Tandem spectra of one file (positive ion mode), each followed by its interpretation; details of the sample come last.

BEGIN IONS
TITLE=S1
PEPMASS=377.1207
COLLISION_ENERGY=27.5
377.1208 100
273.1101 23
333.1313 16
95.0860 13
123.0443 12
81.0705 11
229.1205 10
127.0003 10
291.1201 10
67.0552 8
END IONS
Mass differences fit CO2 to 333.1313, C3H2O3 to 291.1201. Fragments with one fitting formula: 123.0443 C7H7O2+, 95.0860 C7H11+, 81.0705 C6H9+. No confident formula. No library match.

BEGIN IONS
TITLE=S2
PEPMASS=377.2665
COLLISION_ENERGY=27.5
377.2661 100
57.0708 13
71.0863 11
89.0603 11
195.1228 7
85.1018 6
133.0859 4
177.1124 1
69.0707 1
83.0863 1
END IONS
Fragments with one fitting formula: 133.0859 C6H13O3+, 89.0603 C4H9O2+. No confident formula. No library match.

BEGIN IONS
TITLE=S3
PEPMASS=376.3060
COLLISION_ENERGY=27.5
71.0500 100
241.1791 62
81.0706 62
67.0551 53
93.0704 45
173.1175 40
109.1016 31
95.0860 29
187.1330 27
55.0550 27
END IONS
Likely formula C20H38O5 ([M+NH4]+, ion C20H42NO5+). Class: Fatty Acyls. Estimated probability 0.88.
Fragment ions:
  55.0550: C4H7+
  67.0551: C5H7+
  71.0500: C4H7O+
  81.0706: C6H9+
  93.0704: C7H9+
  95.0860: C7H11+
  109.1016: C8H13+
  173.1175: C9H17O3+
  187.1330: C10H19O3+

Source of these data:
Study organism: Stemona japonica
Mass spectrometer: Q Exactive
Study: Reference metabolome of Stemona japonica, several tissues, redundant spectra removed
